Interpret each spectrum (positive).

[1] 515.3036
strong (>30%): 399.3231 381.3137 462.2657 337.2509 [C24H33O+] 281.1356 213.1639 [C16H21+] 208.0629 400.3276 227.1788 [C17H23+] 227.1427 [C16H19O+]
medium (5-30%): 126.0237 199.1478 [C15H19+] 209.1358 [C13H21S+] 319.2392 [C24H31+]
-> The ion is C27H47O7S+. Retention 4.8 min.

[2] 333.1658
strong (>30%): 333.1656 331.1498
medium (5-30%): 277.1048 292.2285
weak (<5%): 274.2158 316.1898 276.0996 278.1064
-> Losses from the precursor: C4H8 to 277.1048. Ranked ion formulas (unconfirmed): C14H25N2O7+ (51% of fragment height). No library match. Retention 5.1 min.

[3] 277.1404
strong (>30%): 137.0594 [C8H9O2+] 109.0660 [C7H9O+] 155.0695 [C8H11O3+]
medium (5-30%): 127.0756 [C7H11O2+] 111.0474 173.0790 260.1646 165.0895 233.1441 277.1393 [precursor] 138.0626 137.0976 119.0857 [C9H11+] 237.1141
-> Likely formula C14H22O4 ([M+Na]+, ion C14H22NaO4+). Another ion of the same compound would help confirm this. Retention 4.8 min.

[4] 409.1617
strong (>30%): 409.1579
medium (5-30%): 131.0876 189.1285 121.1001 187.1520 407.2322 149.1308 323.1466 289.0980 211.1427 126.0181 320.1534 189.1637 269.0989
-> The ion is C22H26NaO6+. Another ion of the same compound would help confirm this. Retention 5.0 min.

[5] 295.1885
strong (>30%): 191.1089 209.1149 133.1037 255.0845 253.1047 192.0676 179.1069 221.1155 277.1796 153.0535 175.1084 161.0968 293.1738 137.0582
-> Ion formula probably C17H27O4+. A better scan would help confirm this. Some main peaks are unassigned, so the spectrum may be mixed. Retention 5.1 min.

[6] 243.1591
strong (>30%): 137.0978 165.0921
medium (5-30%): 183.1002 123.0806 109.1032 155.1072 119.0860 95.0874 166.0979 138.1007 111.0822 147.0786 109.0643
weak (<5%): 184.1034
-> Ion formula probably C13H23O4+. Retention 4.8 min.

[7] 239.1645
strong (>30%): 183.1017 [C10H15O3+ (loss of C4H8)] 105.0334 [C7H5O+] 207.1352
medium (5-30%): 167.0715 [C9H11O3+ (loss of C5H12)] 163.0777 177.0551 155.1062 [C9H15O2+ (loss of C5H8O)] 196.0618 184.1034 177.0933 152.0532 123.0825 208.1427 111.0866
-> Ion formula probably C14H23O3+. Retention 4.7 min.

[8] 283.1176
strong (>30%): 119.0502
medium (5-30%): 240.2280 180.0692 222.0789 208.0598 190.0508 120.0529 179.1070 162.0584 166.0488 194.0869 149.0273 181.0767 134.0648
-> No confident formula. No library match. Retention 4.7 min.

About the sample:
Source given for the study: animalia
Instrument: maXis
Preparation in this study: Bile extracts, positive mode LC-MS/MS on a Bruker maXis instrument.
Method: positive mode LC-MS/MS, maXis
Material: bile
Dataset: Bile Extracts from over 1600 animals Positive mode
